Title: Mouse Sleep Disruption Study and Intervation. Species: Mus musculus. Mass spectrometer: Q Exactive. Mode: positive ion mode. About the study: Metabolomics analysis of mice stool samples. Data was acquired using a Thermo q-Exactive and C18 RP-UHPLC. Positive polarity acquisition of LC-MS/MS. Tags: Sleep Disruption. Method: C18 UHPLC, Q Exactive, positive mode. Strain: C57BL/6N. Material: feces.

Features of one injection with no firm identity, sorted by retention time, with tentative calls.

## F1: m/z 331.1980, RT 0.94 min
70.0656;5 C4H8N+
72.0811;73 C4H10N+
84.0445;4
84.0810;8 C5H10N+
86.0966;100 C5H12N+
102.0549;3
105.0336;3
116.0710;6 C5H10NO2+
118.0866;6 C5H12NO2+
127.0868;8 C6H11N2O+
129.1022;3
132.1021;4 C6H14NO2+
141.1024;13 C7H13N2O+
149.0599;44 C9H9O2+
152.0707;4 C8H10NO2+
157.1339;7 C8H17N2O+
169.0973;15 C8H13N2O2+
185.1650;61 C10H21N2O+
186.1238;64 C8H16N3O2+
187.1281;5
199.1799;5 C11H23N2O+
201.1233;6 C9H17N2O3+
213.1599;26 C11H21N2O2+
214.1189;17 C9H16N3O3+
215.1393;4
219.1343;4 C9H19N2O4+
297.1445;3
314.2063;5
Which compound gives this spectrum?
Tentatively Asn-Val-Val, CC(C)C(NC(=O)C(NC(=O)C(N)CC(N)=O)C(C)C)C(=O)O or a related isomer (C14H26N4O5, [M+H]+). Likely class: Polypeptides.
Structure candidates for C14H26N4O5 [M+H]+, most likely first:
Asn-Val-Val, CC(C)C(NC(=O)C(NC(=O)C(N)CC(N)=O)C(C)C)C(=O)O, p=37%
none of these, p=63%

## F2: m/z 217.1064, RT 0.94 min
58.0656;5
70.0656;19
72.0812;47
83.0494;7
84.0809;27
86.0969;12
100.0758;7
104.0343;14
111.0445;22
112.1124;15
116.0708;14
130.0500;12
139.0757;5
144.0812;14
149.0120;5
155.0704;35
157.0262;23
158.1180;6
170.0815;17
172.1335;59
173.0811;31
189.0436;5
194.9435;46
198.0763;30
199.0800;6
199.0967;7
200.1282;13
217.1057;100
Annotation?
Neutral losses: H2O to 199.0967. Low-mass fragments fit 170.0815 C8H12NO3+, 155.0704 C8H11O3+, 112.1124 C7H14N+, 111.0445 C6H7O2+, 100.0758 C5H10NO+, 86.0969 C5H12N+, 84.0809 C5H10N+, 83.0494 C5H7O+, 72.0812 C4H10N+, 70.0656 C4H8N+, 58.0656 C3H8N+. Commonly read as 86.0969 (leucine or isoleucine immonium), 84.0809 (lysine or pipecolate immonium), 70.0656 (proline immonium), though other structures fit.

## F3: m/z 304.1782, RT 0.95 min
60.0449;5 C2H6NO+
70.0655;9 C4H8N+
72.0812;29 C4H10N+
73.0840;4
84.0810;10 C5H10N+
86.0966;18 C5H12N+
87.0555;6 C3H7N2O+
87.0999;3
98.0601;8 C5H8NO+
102.0915;10 C5H12NO+
103.0947;3
110.0713;2
114.0914;6 C6H12NO+
116.0705;4 C5H10NO2+
118.0863;6 C5H12NO2+
120.0808;6 C8H10N+
129.1023;3
159.1130;100 C7H15N2O2+
160.1166;6
186.1685;5
187.1081;28
200.1067;2
217.1341;18 C13H17N2O+
244.1448;6 C14H18N3O+
245.1286;75 C14H17N2O2+
246.1314;11
287.1493;10 C15H19N4O2+
304.1763;85 precursor
Annotation?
Best ion formula, uncertain: C15H22N5O2+.
Structure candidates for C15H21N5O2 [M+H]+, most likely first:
N=C(N)NCCCC1NC(=O)C(Cc2ccccc2)NC1=O, p=35%
none of these, p=65%

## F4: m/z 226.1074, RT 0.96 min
55.0548;11 C4H7+
59.0496;2
68.0500;1
70.0655;16 C4H8N+
82.0653;2 C5H8N+
83.0494;6 C5H7O+
84.0811;2 C5H10N+
86.0965;2
101.0598;20 C5H9O2+
105.0700;3 C8H9+
107.0856;3 C8H11+
116.0707;12 C5H10NO2+
119.0857;2
120.0810;5 C8H10N+
126.0551;46 C6H8NO2+
127.0585;3
136.0756;2
147.1167;3
148.0759;3 C9H10NO+
152.0709;3 C8H10NO2+
161.1329;2
165.1027;2
180.0658;9 C9H10NO3+
182.0812;4 C9H12NO3+
183.1133;5
184.9691;2
208.0964;3 C11H14NO3+
226.1077;100 precursor
Which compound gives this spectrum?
Ion C11H16NO4+, likely [M+H]+ of C11H15NO4; structure open. A better scan would help confirm this.

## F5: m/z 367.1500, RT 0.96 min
72.0813;6 C4H10N+
84.0810;6 C5H10N+
86.0965;7 C5H12N+
110.0716;9
117.0549;5 C5H9O3+
120.0808;11 C8H10N+
130.0655;5 C9H8N+
136.0623;7
140.0689;5
144.0806;6 C10H10N+
146.0607;8 C9H8NO+
156.0814;6 C11H10N+
162.0775;10
188.0562;4 C7H10NO5+
188.0711;18 C11H10NO2+
191.1187;4 C11H15N2O+
192.0519;5
206.0678;7
209.1402;5
229.0975;22 C13H13N2O2+
234.0616;6 C8H12NO7+
237.1348;5
252.0730;100 C11H12N2O5+•
258.1124;4 C15H16NO3+
276.1220;6 C15H18NO4+
331.1302;4 C17H19N2O5+
332.1107;7
349.1393;12 C17H21N2O6+
Which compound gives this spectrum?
Likely 1-beta-D-Glucopyranosyl-L-tryptophan, NC(Cc1cn(C2OC(CO)C(O)C(O)C2O)c2ccccc12)C(=O)O or a close isomer (C17H22N2O7, [M+H]+).
Structure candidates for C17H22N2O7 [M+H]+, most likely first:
1-beta-D-Glucopyranosyl-L-tryptophan, NC(Cc1cn(C2OC(CO)C(O)C(O)C2O)c2ccccc12)C(=O)O, p=17%
Tryptophan 2-C-mannoside, NC(Cc1c(C2OC(CO)C(O)C(O)C2O)[nH]c2ccccc12)C(=O)O, p=11%
none of these, p=72%

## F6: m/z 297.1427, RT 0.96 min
70.0655;17 C4H8N+
72.0812;5 C4H10N+
81.0336;3 C5H5O+
84.0445;3 C4H6NO+
84.0810;46 C5H10N+
86.0966;23 C5H12N+
87.0441;4 C4H7O2+
110.0714;30
116.0707;5 C5H10NO2+
120.0810;11 C8H10N+
122.0715;13
126.0551;20 C6H8NO2+
126.0916;4 C7H12NO+
129.1021;4 C6H13N2O+
130.0865;17 C6H12NO2+
132.1024;4 C6H14NO2+
134.0962;3 C9H12N+
156.0773;11
178.0352;4
225.1588;4 C12H21N2O2+
232.9282;4
234.1126;17 C13H16NO3+
250.1550;13
252.1706;4
255.1339;4 C12H19N2O4+
262.1076;11 C14H16NO4+
280.1176;17 C14H18NO5+
297.1444;100 precursor
Annotation?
Ion C14H21N2O5+, likely [M+H]+ of C14H20N2O5; structure open. Likely class: Carboxylic acids and derivatives. A better scan would help confirm this.
Structure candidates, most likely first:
CC(=O)NC(CCCCn1cc(O)c(=O)cc1C)C(=O)O as [M+H]+ (in silico), p=5%
CC(=O)NC(CCCCn1ccc(=O)c(O)c1C)C(=O)O as [M+H]+ (in silico), p=3%
CC(=O)NC(CCCC[n+]1cc(O)cc(CO)c1)C(=O)O as [M]+, p=3%
none of these, p=89%

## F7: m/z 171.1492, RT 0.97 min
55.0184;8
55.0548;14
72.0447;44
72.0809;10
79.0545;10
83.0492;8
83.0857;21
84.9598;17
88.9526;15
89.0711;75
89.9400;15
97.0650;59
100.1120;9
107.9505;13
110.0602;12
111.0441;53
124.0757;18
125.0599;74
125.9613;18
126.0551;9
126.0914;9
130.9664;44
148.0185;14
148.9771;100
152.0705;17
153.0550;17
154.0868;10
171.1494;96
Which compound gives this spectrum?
Best ion formula, uncertain: C9H19N2O+. Much of the strong signal is not assigned to this ion.

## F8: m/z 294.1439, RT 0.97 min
55.0548;3
70.0656;22 C4H8N+
72.0813;8 C4H10N+
84.0446;7 C4H6NO+
84.0811;11 C5H10N+
86.0966;20 C5H12N+
101.0597;9 C5H9O2+
102.0549;7 C4H8NO2+
112.0869;10 C5H10N3+
120.0809;100 C8H10N+
121.0848;9
129.1022;8 C6H13N2O+
132.1021;2
162.0911;4 C10H12NO+
166.0862;5 C9H12NO2+
177.1021;3
191.1180;57 C11H15N2O+
192.1211;5
195.1134;4 C10H15N2O2+
219.1129;10 C12H15N2O2+
223.1083;9 C11H15N2O3+
230.1390;10
244.1191;2
248.1286;5
276.1418;2
277.1170;2
294.1416;5 precursor
Identity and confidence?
Tentatively Gln-Phe, NC(=O)CCC(N)C(=O)NC(Cc1ccccc1)C(=O)O or a related isomer (C14H19N3O4, [M+H]+). Likely class: Carboxylic acids and derivatives.
Structure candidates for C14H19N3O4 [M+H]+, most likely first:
Gln-Phe, NC(=O)CCC(N)C(=O)NC(Cc1ccccc1)C(=O)O, p=59%
none of these, p=41%

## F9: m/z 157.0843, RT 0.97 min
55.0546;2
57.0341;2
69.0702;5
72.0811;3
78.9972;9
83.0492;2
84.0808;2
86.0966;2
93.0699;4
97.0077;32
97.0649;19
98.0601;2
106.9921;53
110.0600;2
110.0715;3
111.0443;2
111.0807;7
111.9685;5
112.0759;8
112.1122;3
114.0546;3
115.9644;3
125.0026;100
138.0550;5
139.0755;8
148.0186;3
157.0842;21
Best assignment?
Best ion formula, uncertain: C6H14NaO3+. Much of the strong signal is not assigned to this ion.

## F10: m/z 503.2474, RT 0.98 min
53.0453;3
70.0464;4
70.0657;7 C4H8N+
72.0812;9 C4H10N+
84.0807;6 C5H10N+
86.0966;37 C5H12N+
87.0555;100 C3H7N2O+
88.0395;7 C3H6NO2+
129.1029;6 C6H13N2O+
141.0663;6 C6H9N2O2+
159.0764;54 C6H11N2O3+
183.1133;5 C9H15N2O2+
186.0875;6 C7H12N3O3+
187.0716;50 C7H11N2O4+
188.0737;5
200.1396;24 C9H18N3O2+
201.0872;4 C8H13N2O4+
228.1353;9 C10H18N3O3+
300.1563;5 C13H22N3O5+
301.1127;51
318.3017;5
414.1986;10 C17H28N5O7+
Annotation?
Ion C20H35N6O9+, likely [M+H]+ of C20H34N6O9; structure open. A better scan would help confirm this.

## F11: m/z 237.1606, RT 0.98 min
55.0548;28 C4H7+
58.0657;17 C3H8N+
70.0657;17 C4H8N+
72.0811;34 C4H10N+
83.0494;14 C5H7O+
84.0446;5 C4H6NO+
84.0809;31 C5H10N+
86.0968;22 C5H12N+
87.0445;13 C4H7O2+
101.0599;48 C5H9O2+
120.0811;7 C8H10N+
121.0649;7 C8H9O+
129.1025;18 C6H13N2O+
132.0807;26 C9H10N+
136.0617;14
137.1074;71 C8H13N2+
149.0602;12 C9H9O2+
150.0549;5 C8H8NO2+
164.0705;5 C9H10NO2+
178.0728;29
178.0864;5 C10H12NO2+
183.9127;6
192.0655;40
192.1022;70 C11H14NO2+
209.0551;5
213.9232;19
220.1336;7 C13H18NO2+
237.1599;100 precursor
Which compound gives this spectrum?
Ion C13H21N2O2+, likely [M+H]+ of C13H20N2O2; structure open. A better scan would help confirm this.
Structure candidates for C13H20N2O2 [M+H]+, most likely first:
N-(4-aminobutyl)-3-(4-hydroxyphenyl)propanimidic acid, NCCCCNC(=O)CCc1ccc(O)cc1, p=18%
N-(4-aminobutyl)-3-(2-hydroxyphenyl)propanamide, NCCCCNC(=O)CCc1ccccc1O, p=10%
none of these, p=72%

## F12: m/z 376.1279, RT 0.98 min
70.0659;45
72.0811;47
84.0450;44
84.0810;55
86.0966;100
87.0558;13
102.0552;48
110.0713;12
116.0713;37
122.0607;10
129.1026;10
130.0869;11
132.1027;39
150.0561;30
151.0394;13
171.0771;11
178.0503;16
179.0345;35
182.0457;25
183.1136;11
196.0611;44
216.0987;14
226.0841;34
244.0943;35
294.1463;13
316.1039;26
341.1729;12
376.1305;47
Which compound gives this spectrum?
Low-mass fragments fit 132.1027 C6H14NO2+, 130.0869 C6H12NO2+, 129.1026 C6H13N2O+, 122.0607 C7H8NO+, 116.0713 C5H10NO2+, 110.0713 C5H8N3+, 102.0552 C4H8NO2+, 87.0558 C3H7N2O+, 86.0966 C5H12N+, 84.0810 C5H10N+, 84.0450 C4H6NO+, 72.0811 C4H10N+, 70.0659 C4H8N+. Commonly read as 86.0966 (leucine or isoleucine immonium), 84.0810 (lysine or pipecolate immonium), 84.0450 (glutamate or glutamine fragment), though other structures fit.

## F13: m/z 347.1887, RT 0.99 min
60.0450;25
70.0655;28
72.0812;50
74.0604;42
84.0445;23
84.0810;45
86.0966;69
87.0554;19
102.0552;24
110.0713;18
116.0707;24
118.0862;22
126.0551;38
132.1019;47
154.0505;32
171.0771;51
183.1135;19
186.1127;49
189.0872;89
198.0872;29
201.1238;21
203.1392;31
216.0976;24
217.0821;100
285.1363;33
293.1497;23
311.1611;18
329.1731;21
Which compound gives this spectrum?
Low-mass fragments fit 126.0551 C6H8NO2+, 118.0862 C5H12NO2+, 116.0707 C5H10NO2+, 110.0713 C5H8N3+, 102.0552 C4H8NO2+, 87.0554 C3H7N2O+, 86.0966 C5H12N+, 84.0810 C5H10N+, 84.0445 C4H6NO+, 74.0604 C3H8NO+, 72.0812 C4H10N+, 70.0655 C4H8N+, 60.0450 C2H6NO+. Commonly read as 110.0713 (histidine immonium), 86.0966 (leucine or isoleucine immonium), 84.0810 (lysine or pipecolate immonium), though other structures fit.

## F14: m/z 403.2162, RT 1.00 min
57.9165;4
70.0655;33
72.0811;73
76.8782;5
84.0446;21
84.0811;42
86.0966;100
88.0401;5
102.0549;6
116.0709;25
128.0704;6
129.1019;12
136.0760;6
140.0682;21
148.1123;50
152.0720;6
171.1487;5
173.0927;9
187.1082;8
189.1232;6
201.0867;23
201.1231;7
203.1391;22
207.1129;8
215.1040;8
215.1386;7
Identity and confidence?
Low-mass fragments fit 148.1123 C10H14N+, 136.0760 C8H10NO+, 116.0709 C5H10NO2+, 102.0549 C4H8NO2+, 86.0966 C5H12N+, 84.0811 C5H10N+, 84.0446 C4H6NO+, 72.0811 C4H10N+, 70.0655 C4H8N+. Commonly read as 86.0966 (leucine or isoleucine immonium), 84.0811 (lysine or pipecolate immonium), 84.0446 (glutamate or glutamine fragment), though other structures fit.

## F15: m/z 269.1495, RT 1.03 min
55.0548;1
60.0561;1
67.0547;2 C5H7+
70.0655;3 C4H8N+
72.0812;1
84.0809;3 C5H10N+
85.0650;8 C5H9O+
86.0966;2 C5H12N+
98.0599;2 C5H8NO+
101.0597;2 C5H9O2+
116.0707;1
120.0805;3 C8H10N+
125.0470;1
136.0617;2
140.0706;17 C7H10NO2+
151.0866;1
169.0975;11 C8H13N2O2+
182.1649;2
183.1492;7 C10H19N2O+
207.1121;1
210.1597;1
211.1443;35 C11H19N2O2+
224.1283;19 C12H18NO3+
225.1230;1
245.0328;1
251.1384;6 C13H19N2O3+
253.1657;5
269.1494;100 precursor
What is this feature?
Best ion formula, uncertain: C13H21N2O4+. A better scan would help confirm this.

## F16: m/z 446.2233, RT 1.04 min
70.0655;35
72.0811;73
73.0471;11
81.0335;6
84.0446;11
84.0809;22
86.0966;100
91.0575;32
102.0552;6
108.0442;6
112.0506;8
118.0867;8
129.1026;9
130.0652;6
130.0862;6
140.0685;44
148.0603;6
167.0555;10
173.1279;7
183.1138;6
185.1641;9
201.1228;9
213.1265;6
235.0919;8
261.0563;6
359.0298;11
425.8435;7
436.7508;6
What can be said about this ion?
Low-mass fragments fit 130.0652 C9H8N+, 129.1026 C6H13N2O+, 118.0867 C5H12NO2+, 112.0506 C4H6N3O+, 102.0552 C4H8NO2+, 86.0966 C5H12N+, 84.0809 C5H10N+, 84.0446 C4H6NO+, 72.0811 C4H10N+, 70.0655 C4H8N+. Commonly read as 86.0966 (leucine or isoleucine immonium), 84.0809 (lysine or pipecolate immonium), 70.0655 (proline immonium), though other structures fit.

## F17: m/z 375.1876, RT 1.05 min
70.0655;22 C4H8N+
72.0811;21 C4H10N+
84.0446;21 C4H6NO+
84.0808;28 C5H10N+
86.0966;100 C5H12N+
87.0553;15 C3H7N2O+
102.0550;27 C4H8NO2+
116.0708;14 C5H10NO2+
129.1023;7 C6H13N2O+
132.1022;25 C6H14NO2+
143.1179;8 C7H15N2O+
150.0547;14 C8H8NO2+
169.0616;12 C7H9N2O3+
178.0503;23 C9H8NO3+
179.0344;9
181.0608;6 C8H9N2O3+
182.0452;14 C8H8NO4+
189.1233;8 C8H17N2O3+
196.0602;31 C9H10NO4+
197.1282;7 C10H17N2O2+
199.0714;6 C8H11N2O4+
201.1250;13
216.0983;16 C8H14N3O4+
217.0817;14 C8H13N2O5+
226.0831;8 C9H12N3O4+
238.0709;17
244.0931;21 C9H14N3O5+
316.1029;16
Identity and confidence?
Ion C15H27N4O7+, likely [M+H]+ of C15H26N4O7; structure open.

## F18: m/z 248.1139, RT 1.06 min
70.0655;7 C4H8N+
72.0811;1 C4H10N+
84.0809;1 C5H10N+
86.0966;8
112.0870;4 C5H10N3+
116.0707;1 C5H10NO2+
124.0869;2 C6H10N3+
134.0813;3
144.0441;1 C9H6NO+
161.0968;2
201.1023;1
215.0799;2 C10H9N5O+•
217.0959;3 C10H11N5O+•
218.1035;2 C10H12N5O+
230.1037;12 C11H12N5O+
231.0756;1
231.1083;2
248.1143;100 precursor
Which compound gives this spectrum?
Best ion formula, uncertain: C11H14N5O2+. A better scan would help confirm this.

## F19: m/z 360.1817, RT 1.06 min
70.0656;39 C4H8N+
72.0812;78 C4H10N+
74.0603;27 C3H8NO+
81.0338;9 C5H5O+
84.0446;29 C4H6NO+
84.0810;52 C5H10N+
86.0967;100 C5H12N+
105.0333;11 C7H5O+
116.0707;33 C5H10NO2+
120.0808;32 C8H10N+
122.0963;22 C8H12N+
128.0706;24 C6H10NO2+
129.1023;21
130.0862;11 C6H12NO2+
132.1020;31 C6H14NO2+
143.1184;10
163.0754;24 C10H11O2+
164.1070;11 C10H14NO+
185.1650;22
187.1444;8
188.0318;13
189.1237;9
200.1284;51 C10H18NO3+
218.1389;21 C10H20NO4+
261.1242;8
307.1649;48
325.1757;51
343.1931;21
Which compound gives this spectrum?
Best ion formula, uncertain: C20H26NO5+. A better scan would help confirm this.
Structure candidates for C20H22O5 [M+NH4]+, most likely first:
Di(propylene glycol) dibenzoate, CC(COCC(C)OC(=O)c1ccccc1)OC(=O)c1ccccc1, p=30%
3-(2-benzoyloxypropoxy)propyl benzoate, CC(COCCCOC(=O)c1ccccc1)OC(=O)c1ccccc1, p=4%
2-(2-benzoyloxypropoxy)propyl benzoate, CC(COC(=O)c1ccccc1)OCC(C)OC(=O)c1ccccc1, p=4%
none of these, p=62%
